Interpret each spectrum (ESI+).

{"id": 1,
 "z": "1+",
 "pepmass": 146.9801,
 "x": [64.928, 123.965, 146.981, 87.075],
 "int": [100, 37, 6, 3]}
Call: Reads as inorganic or metal-containing ion. A better scan would help confirm this. (p = 0.78). RT = 1900 s Energy setting: 53.

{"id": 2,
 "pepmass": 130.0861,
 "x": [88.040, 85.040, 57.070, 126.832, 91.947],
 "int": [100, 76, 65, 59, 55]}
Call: The ion is C6H12NO2+. RT = 1901 s Energy setting: 53.

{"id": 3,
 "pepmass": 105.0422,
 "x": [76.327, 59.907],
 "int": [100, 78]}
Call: The ion is C4H6N2Na+. This ion alone may not settle the call. RT = 1901 s Energy setting: 53.

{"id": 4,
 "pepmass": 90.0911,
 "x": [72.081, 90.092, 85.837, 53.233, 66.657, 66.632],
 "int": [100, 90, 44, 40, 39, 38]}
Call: The ion is C4H12NO+. A better scan would help confirm this. The spectrum may be mixed. RT = 1901 s Energy setting: 53.

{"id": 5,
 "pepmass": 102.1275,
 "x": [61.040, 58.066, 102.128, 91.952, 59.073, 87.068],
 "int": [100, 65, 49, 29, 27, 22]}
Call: Likely formula C6H15N ([M+H]+, ion C6H16N+). The spectrum may be mixed. RT = 1901 s Energy setting: 53.

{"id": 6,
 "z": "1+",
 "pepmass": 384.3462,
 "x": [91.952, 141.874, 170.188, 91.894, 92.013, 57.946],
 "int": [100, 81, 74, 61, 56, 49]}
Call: Ion formula probably C23H46NO3+. This ion alone may not settle the call. Some main peaks are unassigned, so the spectrum may be mixed. RT = 1901 s Energy setting: 53.

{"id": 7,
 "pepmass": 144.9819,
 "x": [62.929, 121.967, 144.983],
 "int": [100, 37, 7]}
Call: Reads as inorganic or metal-containing ion. (p = 0.80). RT = 1904 s Energy setting: 53.

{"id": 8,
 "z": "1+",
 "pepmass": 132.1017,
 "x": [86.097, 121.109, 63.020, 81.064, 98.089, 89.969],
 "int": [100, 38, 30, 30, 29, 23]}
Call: Likely formula C6H13NO2 ([M+H]+, ion C6H14NO2+). Some main peaks are unassigned, so the spectrum may be mixed. RT = 1904 s Energy setting: 53.

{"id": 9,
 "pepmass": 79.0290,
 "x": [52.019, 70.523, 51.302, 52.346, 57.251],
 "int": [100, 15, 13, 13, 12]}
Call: Likely formula C4H2N2 ([M+H]+, ion C4H3N2+). A better scan would help confirm this. (p = 0.71). RT = 1904 s Energy setting: 53.
Assigned peaks: 52.019 C3H2N+ loss of HCN

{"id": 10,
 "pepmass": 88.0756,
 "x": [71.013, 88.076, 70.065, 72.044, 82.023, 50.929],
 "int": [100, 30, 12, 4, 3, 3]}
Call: Ion formula probably C4H10NO+. A better scan would help confirm this. Some main peaks are unassigned, so the spectrum may be mixed. The spectrum may be mixed. RT = 1904 s Energy setting: 53.

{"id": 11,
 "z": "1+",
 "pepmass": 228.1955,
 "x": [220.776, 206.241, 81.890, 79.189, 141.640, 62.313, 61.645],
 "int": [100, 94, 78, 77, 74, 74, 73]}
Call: The ion is C13H26NO2+. Some main peaks are unassigned, so the spectrum may be mixed. RT = 1905 s Energy setting: 53.

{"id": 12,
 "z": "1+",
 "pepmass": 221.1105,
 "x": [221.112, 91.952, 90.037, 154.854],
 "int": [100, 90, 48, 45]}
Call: Ion formula probably C12H17N2S+. RT = 1905 s Energy setting: 53.

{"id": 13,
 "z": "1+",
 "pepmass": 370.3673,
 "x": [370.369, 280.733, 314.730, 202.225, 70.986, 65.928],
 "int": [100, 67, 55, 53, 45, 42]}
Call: Ion formula probably C23H48NO2+. A better scan would help confirm this. Some main peaks are unassigned, so the spectrum may be mixed. RT = 1905 s Energy setting: 53.

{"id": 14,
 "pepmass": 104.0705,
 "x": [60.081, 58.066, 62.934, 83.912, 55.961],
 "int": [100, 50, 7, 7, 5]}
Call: Likely formula C4H9NO2 ([M+H]+, ion C4H10NO2+). (p = 0.87) The spectrum may be mixed. RT = 1905 s Energy setting: 53.
Assigned peaks: 60.081 C3H10N+ loss of CO2; 58.066 C3H8N+ loss of CH2O2
Ranked candidates for C4H9NO2 [M+H]+: 0.33 N-Ethylglycine, CCNCC(=O)O; 0.07 Dimethylglycine, CN(C)CC(=O)O; 0.06 propylcarbamic acid, CCCNC(=O)O; 0.54 something else

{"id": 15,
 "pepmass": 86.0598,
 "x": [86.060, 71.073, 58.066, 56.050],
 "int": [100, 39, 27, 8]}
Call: Likely formula C4H7NO ([M+H]+, ion C4H8NO+). RT = 1908 s Energy setting: 53.

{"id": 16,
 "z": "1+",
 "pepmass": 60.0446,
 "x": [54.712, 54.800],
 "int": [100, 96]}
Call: Ion formula probably C2H6NO+. May be an in-source fragment. Some main peaks are unassigned, so the spectrum may be mixed. RT = 1908 s Energy setting: 53.

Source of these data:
Organism or sample type: Rattus norvegicus
Acquired on: Thermo Q Exactive Orbitrap
Material: serum
Health: control (group housed)
Time: 3 weeks treatment
Treatment: vehicle (saline)
This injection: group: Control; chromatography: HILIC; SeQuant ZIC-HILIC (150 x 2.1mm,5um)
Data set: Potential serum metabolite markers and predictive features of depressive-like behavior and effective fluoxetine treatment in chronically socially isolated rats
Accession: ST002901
